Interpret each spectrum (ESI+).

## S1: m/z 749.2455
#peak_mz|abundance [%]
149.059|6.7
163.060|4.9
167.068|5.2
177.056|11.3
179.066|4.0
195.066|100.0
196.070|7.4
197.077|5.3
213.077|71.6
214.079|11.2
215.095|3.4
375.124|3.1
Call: Best ion formula, uncertain: C32H45O20+. This ion alone may not settle the call. RT 56 s.
Peaks: 149.059: C9H9O2+; 163.060: C6H11O5+; 167.068: C9H11O3+; 177.056: C10H9O3+; 195.066: C10H11O4+; 213.077: C10H13O5+

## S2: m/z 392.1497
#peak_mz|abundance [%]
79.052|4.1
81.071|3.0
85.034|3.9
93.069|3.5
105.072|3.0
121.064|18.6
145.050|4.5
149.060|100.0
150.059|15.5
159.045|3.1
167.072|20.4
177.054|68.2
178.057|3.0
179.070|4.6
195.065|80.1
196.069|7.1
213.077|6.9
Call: [M+NH4]+ of C16H22O10; a weak lead is Geniposidic acid, O=C(O)C1=COC(OC2OC(CO)C(O)C(O)C2O)C2C(CO)=CCC12 or something close to it. Class: Prenol lipids. This scan alone may not settle the call. RT 76 s.
Chance of each structure for C16H22O10 [M+NH4]+: Geniposidic acid, O=C(O)C1=COC(OC2OC(CO)C(O)C(O)C2O)C2C(CO)=CCC12 0.33; none of these 0.67
Peaks: 121.064: C8H9O+; 145.050: C6H9O4+; 149.060: C9H9O2+; 167.072: C9H11O3+; 177.054: C10H9O3+; 179.070: C10H11O3+; 195.065: C10H11O4+ (C6H15NO6 lost); 213.077: C10H13O5+ (C6H13NO5 lost)

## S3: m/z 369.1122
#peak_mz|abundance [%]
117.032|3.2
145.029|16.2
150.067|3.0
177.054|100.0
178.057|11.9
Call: Best ion formula, uncertain: C15H22NaO9+. This ion alone may not settle the call. RT 284 s.
Peaks: 145.029: C9H5O2+

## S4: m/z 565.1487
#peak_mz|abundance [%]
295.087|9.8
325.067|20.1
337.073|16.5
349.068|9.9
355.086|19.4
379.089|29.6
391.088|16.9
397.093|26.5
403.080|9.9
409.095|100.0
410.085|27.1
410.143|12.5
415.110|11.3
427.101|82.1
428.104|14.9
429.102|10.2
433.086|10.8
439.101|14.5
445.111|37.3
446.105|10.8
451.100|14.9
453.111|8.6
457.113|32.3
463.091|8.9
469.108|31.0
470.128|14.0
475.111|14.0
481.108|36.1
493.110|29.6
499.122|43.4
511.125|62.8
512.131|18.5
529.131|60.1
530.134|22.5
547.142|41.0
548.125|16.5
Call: Ion C26H29O14+, likely [M+H]+ of C26H28O14; structure open. This scan alone may not settle the call. RT 302 s.
Peaks: 325.067: C18H13O6+; 355.086: C12H19O12+; 379.089: C14H19O12+ (C12H10O2 lost); 391.088: C15H19O12+ (C11H10O2 lost); 403.080: C23H15O7+ (C3H14O7 lost); 409.095: C15H21O13+ (C11H8O lost); 415.110: C14H23O14+ (C12H6 lost); 427.101: C22H19O9+ (C4H10O5 lost); 429.102: C18H21O12+ (C8H8O2 lost); 439.101: C23H19O9+ (C3H10O5 lost); 445.111: C22H21O10+ (C4H8O4 lost); 451.100: C24H19O9+ (C2H10O5 lost); 457.113: C23H21O10+ (C3H8O4 lost); 463.091: C21H19O12+ (C5H10O2 lost); 469.108: C24H21O10+ (C2H8O4 lost); 475.111: C19H23O14+ (C7H6 lost); 481.108: C25H21O10+ (CH8O4 lost); 493.110: C26H21O10+ (H8O4 lost); 499.122: C25H23O11+ (CH6O3 lost); 511.125: C26H23O11+ (3 H2O lost); 529.131: C26H25O12+ (2 H2O lost); 547.142: C26H27O13+ (H2O lost)

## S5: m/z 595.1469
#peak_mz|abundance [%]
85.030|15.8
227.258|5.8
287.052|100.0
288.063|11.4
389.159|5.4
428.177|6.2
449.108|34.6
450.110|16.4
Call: Ion C30H27O13+, likely [M+H]+ of C30H26O13; structure open. Class: Flavonoids. RT 340 s.
Chance of each structure for C30H26O13 [M+H]+: Tiliroside, O=C(C=Cc1ccc(O)cc1)OCC1OC(Oc2c(-c3ccc(O)cc3)oc3cc(O)cc(O)c3c2=O)C(O)C(O)C1O 0.10; buddlenoid A, O=C(C=Cc1ccc(O)cc1)OCC1OC(Oc2cc(O)c3c(=O)c(O)c(-c4ccc(O)cc4)oc3c2)C(O)C(O)C1O 0.05; O=C(C=Cc1ccc(O)cc1)OCC1OC(Oc2cc3c(O)cc(=O)cc-3oc2-c2ccc(O)c(O)c2)C(O)C(O)C1O 0.04; 7-O-(4-Hydroxycinnamoyl) astragalin, O=C(C=Cc1ccc(O)cc1)Oc1cc(O)c2c(=O)c(OC3OC(CO)C(O)C(O)C3O)c(-c3ccc(O)cc3)oc2c1 0.03; none of these 0.78
Peaks: 449.108: C21H21O11+ (C9H6O2 lost)

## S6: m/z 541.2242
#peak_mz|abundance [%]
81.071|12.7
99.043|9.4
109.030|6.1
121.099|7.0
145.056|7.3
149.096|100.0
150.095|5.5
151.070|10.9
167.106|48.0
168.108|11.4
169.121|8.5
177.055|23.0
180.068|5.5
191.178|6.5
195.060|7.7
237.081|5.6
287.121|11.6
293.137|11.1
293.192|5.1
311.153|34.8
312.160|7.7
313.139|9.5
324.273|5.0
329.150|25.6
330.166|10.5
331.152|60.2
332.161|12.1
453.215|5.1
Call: Best ion formula, uncertain: C26H37O12+. RT 377 s.
Peaks: 81.071: C6H9+; 99.043: C5H7O2+; 121.099: C9H13+; 149.096: C10H13O+; 167.106: C10H15O2+; 169.121: C10H17O2+; 177.055: C10H9O3+; 191.178: C14H23+; 293.137: C16H21O5+; 293.192: C21H25O+; 329.150: C23H21O2+; 331.152: C19H23O5+; 453.215: C23H33O9+ (C3H4O3 lost)

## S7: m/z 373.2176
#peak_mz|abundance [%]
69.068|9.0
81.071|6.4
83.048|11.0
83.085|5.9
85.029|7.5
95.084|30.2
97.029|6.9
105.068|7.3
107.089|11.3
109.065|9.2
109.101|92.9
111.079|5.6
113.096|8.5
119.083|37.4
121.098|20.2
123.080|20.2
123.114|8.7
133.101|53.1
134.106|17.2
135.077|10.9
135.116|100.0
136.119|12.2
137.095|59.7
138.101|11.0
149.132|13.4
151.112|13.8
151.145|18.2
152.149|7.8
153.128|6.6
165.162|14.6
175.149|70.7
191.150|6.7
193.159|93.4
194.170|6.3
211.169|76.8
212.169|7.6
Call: Ion C19H33O7+, likely [M+H]+ of C19H32O7; structure open. Class: Fatty Acyls. RT 384 s.
Chance of each structure for C19H32O7 [M+H]+: CC1=CC(=O)CC(C)(C)C1CCC(C)OC1OC(CO)C(O)C(O)C1O 0.12; none of these 0.88
Peaks: 81.071: C6H9+; 83.048: C5H7O+; 83.085: C6H11+; 85.029: C4H5O2+; 95.084: C7H11+; 97.029: C5H5O2+; 105.068: C8H9+; 109.065: C7H9O+; 109.101: C8H13+; 111.079: C7H11O+; 113.096: C7H13O+; 123.080: C8H11O+; 133.101: C10H13+; 135.116: C10H15+; 137.095: C9H13O+; 149.132: C11H17+; 151.112: C10H15O+; 153.128: C10H17O+; 165.162: C12H21+; 175.149: C13H19+ (C6H14O7 lost); 193.159: C13H21O+ (C6H12O6 lost); 211.169: C13H23O2+ (C6H10O5 lost)

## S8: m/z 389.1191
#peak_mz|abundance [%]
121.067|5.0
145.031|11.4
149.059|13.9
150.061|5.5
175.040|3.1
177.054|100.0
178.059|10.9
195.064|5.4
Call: Best ion formula, uncertain: C20H21O8+. RT 447 s.
Peaks: 149.059: C9H9O2+; 177.054: C10H9O3+; 195.064: C10H11O4+ (C10H10O4 lost)

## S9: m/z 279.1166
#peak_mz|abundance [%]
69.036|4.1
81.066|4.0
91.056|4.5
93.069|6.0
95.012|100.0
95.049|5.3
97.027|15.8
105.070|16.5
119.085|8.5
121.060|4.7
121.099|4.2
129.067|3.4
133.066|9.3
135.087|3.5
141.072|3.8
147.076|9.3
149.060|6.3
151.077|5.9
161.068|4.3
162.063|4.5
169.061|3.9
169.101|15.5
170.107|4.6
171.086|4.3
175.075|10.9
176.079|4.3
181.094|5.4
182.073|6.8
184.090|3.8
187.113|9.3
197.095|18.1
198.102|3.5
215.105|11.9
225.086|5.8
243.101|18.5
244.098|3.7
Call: Reads as calcium adduct ion (CaC13H21NO3+). RT 453 s.

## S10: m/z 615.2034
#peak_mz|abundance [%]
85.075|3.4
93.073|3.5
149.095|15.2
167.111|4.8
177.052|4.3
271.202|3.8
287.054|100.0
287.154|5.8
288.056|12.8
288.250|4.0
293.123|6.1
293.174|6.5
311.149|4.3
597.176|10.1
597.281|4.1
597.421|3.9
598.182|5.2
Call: Ion C31H35O13+, likely [M+H]+ of C31H34O13; structure open. Class: Flavonoids. RT 509 s.
Chance of each structure for C31H34O13 [M+H]+: CC(C)(O)C1CC=C(C(=O)OCC2OC(Oc3c(-c4ccc(O)cc4)oc4cc(O)cc(O)c4c3=O)C(O)C(O)C2O)CC1 0.21; none of these 0.79
Peaks: 149.095: C10H13O+; 287.054: C15H11O6+; 293.123: C12H21O8+; 293.174: C17H25O4+; 311.149: C16H23O6+

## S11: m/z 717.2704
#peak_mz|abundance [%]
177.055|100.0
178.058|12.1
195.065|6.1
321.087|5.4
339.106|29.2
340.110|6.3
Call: Best ion formula, uncertain: C36H45O15+. This scan alone may not settle the call. RT 549 s.
Peaks: 177.055: C10H9O3+; 195.065: C10H11O4+; 339.106: C16H19O8+

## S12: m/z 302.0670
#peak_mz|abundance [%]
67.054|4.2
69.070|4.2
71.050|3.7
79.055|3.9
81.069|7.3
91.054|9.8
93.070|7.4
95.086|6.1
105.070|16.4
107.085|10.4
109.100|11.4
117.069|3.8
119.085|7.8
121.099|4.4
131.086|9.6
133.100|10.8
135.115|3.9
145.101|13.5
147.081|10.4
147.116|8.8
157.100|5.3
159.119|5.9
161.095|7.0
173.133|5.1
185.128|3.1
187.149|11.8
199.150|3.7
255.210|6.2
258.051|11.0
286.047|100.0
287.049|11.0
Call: Best ion formula, uncertain: C15H12NO6+. RT 569 s.
Peaks: 67.054: C5H7+; 91.054: C7H7+

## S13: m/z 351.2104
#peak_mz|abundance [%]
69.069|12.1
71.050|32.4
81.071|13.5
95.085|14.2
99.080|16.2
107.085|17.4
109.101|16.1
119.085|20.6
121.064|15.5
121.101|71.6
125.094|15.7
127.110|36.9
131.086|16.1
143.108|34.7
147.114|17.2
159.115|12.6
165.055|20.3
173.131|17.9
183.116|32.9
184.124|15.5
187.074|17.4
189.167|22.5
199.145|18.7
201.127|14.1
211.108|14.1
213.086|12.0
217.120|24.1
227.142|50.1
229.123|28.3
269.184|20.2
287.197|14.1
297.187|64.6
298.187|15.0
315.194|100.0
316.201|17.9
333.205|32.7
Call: Reads as calcium adduct ion (CaC18H33NO3+). RT 684 s.

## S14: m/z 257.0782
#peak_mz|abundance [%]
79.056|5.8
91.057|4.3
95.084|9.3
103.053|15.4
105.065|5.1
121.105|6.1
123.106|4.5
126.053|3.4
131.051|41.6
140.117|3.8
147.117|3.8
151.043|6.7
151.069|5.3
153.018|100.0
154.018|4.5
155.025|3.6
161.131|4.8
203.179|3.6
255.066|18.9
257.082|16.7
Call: Tentatively Pinocembrin, O=C1CC(c2ccccc2)Oc2cc(O)cc(O)c21 (C15H12O4, [M+H]+). RT 705 s.
Chance of each structure for C15H12O4 [M+H]+: Pinocembrin, O=C1CC(c2ccccc2)Oc2cc(O)cc(O)c21 0.54; Pinocembrin chalcone, O=C(C=Cc1ccccc1)c1c(O)cc(O)cc1O 0.14; none of these 0.32
Peaks: 79.056: C6H7+ (C9H6O4 lost); 103.053: C8H7+ (C7H6O4 lost); 131.051: C9H7O+ (C6H6O3 lost); 153.018: C7H5O4+ (C8H8 lost); 257.082: C15H13O4+ precursor

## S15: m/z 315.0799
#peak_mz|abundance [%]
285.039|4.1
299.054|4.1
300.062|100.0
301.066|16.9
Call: Likely metal adduct ion. RT 752 s.

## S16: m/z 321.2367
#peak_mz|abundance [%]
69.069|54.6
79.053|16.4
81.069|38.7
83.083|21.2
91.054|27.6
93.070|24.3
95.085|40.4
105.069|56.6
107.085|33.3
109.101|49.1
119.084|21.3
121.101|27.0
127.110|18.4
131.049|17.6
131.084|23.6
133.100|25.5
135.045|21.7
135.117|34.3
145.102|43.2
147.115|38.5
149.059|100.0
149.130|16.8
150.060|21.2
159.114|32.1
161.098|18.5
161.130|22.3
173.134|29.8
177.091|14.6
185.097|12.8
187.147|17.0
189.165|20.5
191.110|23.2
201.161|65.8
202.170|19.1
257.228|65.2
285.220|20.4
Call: Best ion formula, uncertain: C18H34NaO3+. This spectrum alone may not be enough to confirm it. RT 763 s.
Peaks: 69.069: C5H9+; 91.054: C7H7+; 93.070: C7H9+; 95.085: C7H11+; 107.085: C8H11+; 109.101: C8H13+; 121.101: C9H13+; 135.117: C10H15+ (C8H19NaO3 lost); 145.102: C11H13+ (C7H21NaO3 lost); 173.134: C13H17+ (C5H17NaO3 lost)

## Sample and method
Species: Eremophila cuneifolia
Instrument: micrOTOF-Q II
Study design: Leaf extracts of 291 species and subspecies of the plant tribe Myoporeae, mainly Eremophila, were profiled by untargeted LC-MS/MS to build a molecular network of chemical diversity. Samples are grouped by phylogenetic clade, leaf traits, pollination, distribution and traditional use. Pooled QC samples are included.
Sample metadata: phylogenetic clade: h11; material: leaf extract; setting: eremean
Title: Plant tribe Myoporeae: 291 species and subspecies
